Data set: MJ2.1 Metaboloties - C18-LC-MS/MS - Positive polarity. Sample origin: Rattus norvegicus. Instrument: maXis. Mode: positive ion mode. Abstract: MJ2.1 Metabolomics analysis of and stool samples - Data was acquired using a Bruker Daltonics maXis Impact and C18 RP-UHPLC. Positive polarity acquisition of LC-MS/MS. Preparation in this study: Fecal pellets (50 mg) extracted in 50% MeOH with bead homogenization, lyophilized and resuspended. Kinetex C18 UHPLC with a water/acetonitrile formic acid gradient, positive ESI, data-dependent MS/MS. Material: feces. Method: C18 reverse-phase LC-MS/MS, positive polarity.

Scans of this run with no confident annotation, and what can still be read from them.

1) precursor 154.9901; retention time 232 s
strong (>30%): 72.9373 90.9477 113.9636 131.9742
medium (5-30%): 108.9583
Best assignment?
Likely inorganic or metal-containing ion.

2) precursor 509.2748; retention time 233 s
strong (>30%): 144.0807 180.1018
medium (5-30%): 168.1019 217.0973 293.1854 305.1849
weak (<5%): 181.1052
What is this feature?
By mass alone: 144.0807 C10H10N+. Formula candidates: C28H37N4O5+ (score 0.36, explains 100%).

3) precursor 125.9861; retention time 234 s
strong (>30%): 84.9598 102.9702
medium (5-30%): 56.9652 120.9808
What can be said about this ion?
Probably not a sample metabolite as such: calcium adduct ion, CaC3H4NO2+.

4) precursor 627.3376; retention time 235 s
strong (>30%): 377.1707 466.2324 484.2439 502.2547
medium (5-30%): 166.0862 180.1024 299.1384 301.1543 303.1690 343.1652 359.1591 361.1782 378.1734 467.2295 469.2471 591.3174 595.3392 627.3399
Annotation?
Ion formula probably C33H47N4O8+.
Assigned peaks: m/z 166.0862 C9H12NO2+ | m/z 180.1024 C10H14NO2+ | m/z 299.1384 C17H19N2O3+ | m/z 301.1543 C17H21N2O3+ | m/z 303.1690 C17H23N2O3+ | m/z 343.1652 C19H23N2O4+ | m/z 359.1591 C19H23N2O5+ | m/z 377.1707 C19H25N2O6+ | m/z 466.2324 C26H32N3O5+ | m/z 467.2295 C25H31N4O5+ | m/z 484.2439 C26H34N3O6+ | m/z 502.2547 C26H36N3O7+ | m/z 591.3174 C33H43N4O6+ | m/z 627.3399 C33H47N4O8+ precursor

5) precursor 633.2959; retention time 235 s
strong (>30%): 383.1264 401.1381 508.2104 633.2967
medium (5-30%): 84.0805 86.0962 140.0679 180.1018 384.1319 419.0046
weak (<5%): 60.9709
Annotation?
By mass alone: 86.0962 C5H12N+, 84.0805 C5H10N+.

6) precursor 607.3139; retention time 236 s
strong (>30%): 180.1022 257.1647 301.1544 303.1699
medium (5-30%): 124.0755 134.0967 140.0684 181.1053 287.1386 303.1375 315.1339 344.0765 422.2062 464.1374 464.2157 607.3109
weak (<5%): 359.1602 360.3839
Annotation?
Ion formula probably C33H43N4O7+.
Assigned peaks: m/z 124.0755 C7H10NO+ | m/z 134.0967 C9H12N+ | m/z 140.0684 C5H8N4O+• | m/z 180.1022 C10H14NO2+ | m/z 257.1647 C16H21N2O+ | m/z 287.1386 C16H19N2O3+ | m/z 301.1544 C17H21N2O3+ | m/z 303.1375 C21H19O2+ | m/z 303.1699 C17H23N2O3+ | m/z 315.1339 C17H19N2O4+ | m/z 344.0765 C17H14NO7+ | m/z 359.1602 C19H23N2O5+ | m/z 422.2062 C24H28N3O4+ | m/z 464.2157 C26H30N3O5+ | m/z 607.3109 C33H43N4O7+ precursor

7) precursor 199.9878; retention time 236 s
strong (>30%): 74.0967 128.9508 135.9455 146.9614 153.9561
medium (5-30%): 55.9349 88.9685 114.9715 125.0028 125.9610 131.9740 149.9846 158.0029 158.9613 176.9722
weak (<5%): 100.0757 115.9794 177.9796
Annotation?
Likely inorganic or metal-containing ion.

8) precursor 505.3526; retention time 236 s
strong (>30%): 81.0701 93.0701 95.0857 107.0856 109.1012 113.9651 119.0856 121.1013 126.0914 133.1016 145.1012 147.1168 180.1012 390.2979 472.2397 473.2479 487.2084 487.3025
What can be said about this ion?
Composition C30H49O6+; not identified further. Likely class: Prenol lipids.
Assigned peaks: m/z 81.0701 C6H9+ | m/z 93.0701 C7H9+ | m/z 95.0857 C7H11+ | m/z 107.0856 C8H11+ | m/z 109.1012 C8H13+ | m/z 119.0856 C9H11+ | m/z 121.1013 C9H13+ | m/z 133.1016 C10H13+ | m/z 145.1012 C11H13+ | m/z 147.1168 C11H15+

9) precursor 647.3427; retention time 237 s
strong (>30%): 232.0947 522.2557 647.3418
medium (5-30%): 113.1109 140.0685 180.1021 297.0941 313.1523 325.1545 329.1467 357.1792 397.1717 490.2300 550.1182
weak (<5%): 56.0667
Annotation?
C34H48N4NaO7+; most likely C34H48N4O7 as [M+Na]+. No structure assigned.
Assigned peaks: m/z 140.0685 C5H11NNaO2+ | m/z 180.1021 C10H14NO2+ | m/z 232.0947 C11H15NNaO3+ | m/z 297.0941 C12H18NaO7+ | m/z 325.1545 C19H21N2O3+ | m/z 490.2300 C26H33N3NaO5+ | m/z 522.2557 C27H37N3NaO6+ | m/z 647.3418 C34H48N4NaO7+ precursor

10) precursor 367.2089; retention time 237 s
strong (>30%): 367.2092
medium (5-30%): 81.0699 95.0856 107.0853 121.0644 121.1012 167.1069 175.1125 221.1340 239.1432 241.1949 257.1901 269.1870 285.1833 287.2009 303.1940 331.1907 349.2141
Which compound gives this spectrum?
Neutral losses: CH2O2 + H2O to 303.1940. By mass alone: 121.1012 C9H13+, 107.0853 C8H11+, 95.0856 C7H11+, 81.0699 C6H9+.

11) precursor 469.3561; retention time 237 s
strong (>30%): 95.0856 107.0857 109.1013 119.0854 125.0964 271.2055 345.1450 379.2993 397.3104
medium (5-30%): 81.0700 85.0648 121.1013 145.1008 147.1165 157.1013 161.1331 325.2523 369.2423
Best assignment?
By mass alone: 161.1331 C12H17+, 157.1013 C12H13+, 147.1165 C11H15+, 145.1008 C11H13+, 125.0964 C8H13O+, 121.1013 C9H13+, 119.0854 C9H11+, 109.1013 C8H13+, 107.0857 C8H11+, 95.0856 C7H11+, 85.0648 C5H9O+, 81.0700 C6H9+.

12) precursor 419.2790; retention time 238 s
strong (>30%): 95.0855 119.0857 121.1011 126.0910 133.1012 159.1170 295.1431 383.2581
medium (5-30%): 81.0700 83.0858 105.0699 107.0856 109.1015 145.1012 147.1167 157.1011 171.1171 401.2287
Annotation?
Ion formula probably C25H39O5+.
Assigned peaks: m/z 81.0700 C6H9+ | m/z 83.0858 C6H11+ | m/z 95.0855 C7H11+ | m/z 105.0699 C8H9+ | m/z 107.0856 C8H11+ | m/z 109.1015 C8H13+ | m/z 119.0857 C9H11+ | m/z 121.1011 C9H13+ | m/z 133.1012 C10H13+ | m/z 145.1012 C11H13+ | m/z 147.1167 C11H15+ | m/z 157.1011 C12H13+ | m/z 159.1170 C12H15+ | m/z 171.1171 C13H15+ | m/z 383.2581 C25H35O3+

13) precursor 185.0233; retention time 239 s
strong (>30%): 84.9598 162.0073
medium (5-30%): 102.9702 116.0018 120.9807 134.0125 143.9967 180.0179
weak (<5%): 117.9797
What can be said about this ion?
Probably not a sample metabolite as such: calcium adduct ion, CaC5H9N2O3+.

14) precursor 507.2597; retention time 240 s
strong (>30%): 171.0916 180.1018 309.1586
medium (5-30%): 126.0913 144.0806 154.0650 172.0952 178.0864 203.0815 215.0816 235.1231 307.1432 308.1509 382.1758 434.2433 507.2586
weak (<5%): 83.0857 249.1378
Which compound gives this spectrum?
Ion formula probably C28H35N4O5+.
Assigned peaks: m/z 83.0857 C6H11+ | m/z 126.0913 C7H12NO+ | m/z 144.0806 C10H10N+ | m/z 154.0650 C11H8N+ | m/z 171.0916 C11H11N2+ | m/z 178.0864 C10H12NO2+ | m/z 180.1018 C10H14NO2+ | m/z 203.0815 C11H11N2O2+ | m/z 215.0816 C12H11N2O2+ | m/z 235.1231 C16H15N2+ | m/z 249.1378 C17H17N2+ | m/z 307.1432 C19H19N2O2+ | m/z 308.1509 C16H22NO5+ | m/z 309.1586 C19H21N2O2+ | m/z 382.1758 C21H24N3O4+ | m/z 434.2433 C26H32N3O3+ | m/z 507.2586 C28H35N4O5+ precursor

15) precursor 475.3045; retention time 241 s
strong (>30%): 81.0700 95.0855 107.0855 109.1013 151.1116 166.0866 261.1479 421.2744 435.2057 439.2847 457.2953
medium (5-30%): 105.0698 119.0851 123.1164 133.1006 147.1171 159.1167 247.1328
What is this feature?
Composition C28H43O6+; not identified further.
Assigned peaks: m/z 81.0700 C6H9+ | m/z 95.0855 C7H11+ | m/z 105.0698 C8H9+ | m/z 107.0855 C8H11+ | m/z 109.1013 C8H13+ | m/z 119.0851 C9H11+ | m/z 123.1164 C9H15+ | m/z 133.1006 C10H13+ | m/z 147.1171 C11H15+ | m/z 151.1116 C10H15O+ | m/z 159.1167 C12H15+ | m/z 247.1328 C15H19O3+ | m/z 261.1479 C16H21O3+ | m/z 421.2744 C28H37O3+ | m/z 439.2847 C28H39O4+ | m/z 457.2953 C28H41O5+
